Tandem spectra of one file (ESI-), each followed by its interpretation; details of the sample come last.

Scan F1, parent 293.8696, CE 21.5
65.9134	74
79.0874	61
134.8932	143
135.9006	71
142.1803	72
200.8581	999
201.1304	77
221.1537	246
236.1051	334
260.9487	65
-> Reads as inorganic or metal-containing ion. RT = 4.0 min

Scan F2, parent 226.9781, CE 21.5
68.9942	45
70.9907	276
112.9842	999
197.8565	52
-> Reads as inorganic or metal-containing ion. A better scan would help confirm this. RT = 3.9 min

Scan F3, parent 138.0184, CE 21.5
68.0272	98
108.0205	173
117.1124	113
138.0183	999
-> Reads as inorganic or metal-containing ion. A better scan would help confirm this. RT = 3.9 min

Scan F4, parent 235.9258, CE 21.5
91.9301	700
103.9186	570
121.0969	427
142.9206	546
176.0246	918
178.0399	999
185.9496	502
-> Reads as inorganic or metal-containing ion. A better scan would help confirm this. RT = 3.9 min

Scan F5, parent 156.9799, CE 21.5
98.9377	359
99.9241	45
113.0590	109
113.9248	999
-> Reads as inorganic or metal-containing ion. RT = 3.9 min

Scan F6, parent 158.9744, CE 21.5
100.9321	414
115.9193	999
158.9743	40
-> Reads as inorganic or metal-containing ion. RT = 3.8 min

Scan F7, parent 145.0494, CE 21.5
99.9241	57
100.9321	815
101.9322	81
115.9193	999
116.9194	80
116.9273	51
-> Reads as inorganic or metal-containing ion. The spectrum may be mixed. RT = 3.9 min

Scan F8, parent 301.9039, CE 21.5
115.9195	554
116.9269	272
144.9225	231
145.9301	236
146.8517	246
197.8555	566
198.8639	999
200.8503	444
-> Reads as inorganic or metal-containing ion. RT = 4.0 min

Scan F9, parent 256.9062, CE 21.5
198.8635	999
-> Reads as inorganic or metal-containing ion. RT = 3.8 min

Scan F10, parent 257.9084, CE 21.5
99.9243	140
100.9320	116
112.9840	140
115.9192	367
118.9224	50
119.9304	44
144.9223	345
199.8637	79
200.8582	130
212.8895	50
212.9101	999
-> Reads as inorganic or metal-containing ion. RT = 4.0 min

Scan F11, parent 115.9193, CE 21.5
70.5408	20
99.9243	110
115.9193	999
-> Reads as inorganic or metal-containing ion. A better scan would help confirm this. RT = 3.9 min

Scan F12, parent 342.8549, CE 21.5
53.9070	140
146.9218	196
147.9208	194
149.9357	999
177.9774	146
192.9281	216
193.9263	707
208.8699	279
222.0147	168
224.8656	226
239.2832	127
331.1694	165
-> Reads as inorganic or metal-containing ion. RT = 3.9 min

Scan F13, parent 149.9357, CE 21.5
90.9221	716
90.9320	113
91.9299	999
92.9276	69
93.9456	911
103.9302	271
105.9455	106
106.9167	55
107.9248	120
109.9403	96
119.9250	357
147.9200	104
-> Reads as inorganic or metal-containing ion. RT = 4.2 min

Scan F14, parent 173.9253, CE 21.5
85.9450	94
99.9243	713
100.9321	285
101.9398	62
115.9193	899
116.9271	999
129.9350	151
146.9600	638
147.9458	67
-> Reads as inorganic or metal-containing ion. RT = 4.1 min

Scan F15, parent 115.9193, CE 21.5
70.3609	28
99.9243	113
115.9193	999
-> Reads as inorganic or metal-containing ion. A better scan would help confirm this. RT = 4.1 min

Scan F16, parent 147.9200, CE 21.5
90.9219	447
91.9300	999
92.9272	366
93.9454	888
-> Reads as inorganic or metal-containing ion. RT = 3.9 min

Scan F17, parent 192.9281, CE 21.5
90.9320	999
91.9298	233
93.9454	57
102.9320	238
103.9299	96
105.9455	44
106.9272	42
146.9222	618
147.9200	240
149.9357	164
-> Reads as inorganic or metal-containing ion. RT = 4.1 min

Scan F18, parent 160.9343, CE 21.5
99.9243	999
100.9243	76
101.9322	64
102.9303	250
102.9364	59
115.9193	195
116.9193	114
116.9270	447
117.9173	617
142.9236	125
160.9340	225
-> Reads as inorganic or metal-containing ion. The spectrum may be mixed. RT = 4.1 min

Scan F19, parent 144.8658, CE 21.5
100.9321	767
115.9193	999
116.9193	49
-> Reads as inorganic or metal-containing ion. The spectrum may be mixed. RT = 3.8 min

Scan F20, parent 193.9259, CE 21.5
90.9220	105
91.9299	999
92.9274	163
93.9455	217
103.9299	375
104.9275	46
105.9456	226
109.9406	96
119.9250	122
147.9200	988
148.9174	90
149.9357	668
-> Reads as inorganic or metal-containing ion. RT = 4.1 min

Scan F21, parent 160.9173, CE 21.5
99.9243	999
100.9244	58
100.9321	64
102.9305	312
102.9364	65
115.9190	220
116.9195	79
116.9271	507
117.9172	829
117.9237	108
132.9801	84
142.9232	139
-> Reads as inorganic or metal-containing ion. The spectrum may be mixed. RT = 3.8 min

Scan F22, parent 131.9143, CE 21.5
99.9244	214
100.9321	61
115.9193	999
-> Reads as inorganic or metal-containing ion. A better scan would help confirm this. RT = 4.0 min

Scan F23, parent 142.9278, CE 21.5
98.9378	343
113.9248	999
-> Reads as inorganic or metal-containing ion. RT = 3.8 min

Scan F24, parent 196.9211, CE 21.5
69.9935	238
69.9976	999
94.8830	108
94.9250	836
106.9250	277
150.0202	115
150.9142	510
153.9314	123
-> Reads as inorganic or metal-containing ion. RT = 4.0 min

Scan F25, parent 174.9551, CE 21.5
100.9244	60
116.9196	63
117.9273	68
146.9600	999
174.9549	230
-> Reads as inorganic or metal-containing ion. RT = 4.0 min

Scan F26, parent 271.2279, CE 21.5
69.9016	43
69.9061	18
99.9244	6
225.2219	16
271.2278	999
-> Composition C16H31O3-; not identified further. RT = 3.8 min

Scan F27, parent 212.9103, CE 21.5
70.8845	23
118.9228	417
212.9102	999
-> Reads as inorganic or metal-containing ion. RT = 4.1 min

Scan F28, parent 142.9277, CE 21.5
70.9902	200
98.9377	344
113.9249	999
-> Reads as inorganic or metal-containing ion. A better scan would help confirm this. RT = 4.0 min

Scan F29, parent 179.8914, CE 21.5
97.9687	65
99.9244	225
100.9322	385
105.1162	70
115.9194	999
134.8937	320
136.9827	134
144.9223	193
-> Reads as inorganic or metal-containing ion. RT = 4.0 min

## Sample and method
Species: Solanum lycopersicum
Instrument: Thermo Q Exactive Plus Orbitrap
Sample metadata: treatment: control (no waterlogging); material: roots; method: C30 reversed phase, negative mode; strain: Moneymaker; extract: isopropanol/chloroform/methanol lipid extraction; chromatography: Reversed phase; Thermo Accucore C30 (150 x 2.1mm,2.6um)
Data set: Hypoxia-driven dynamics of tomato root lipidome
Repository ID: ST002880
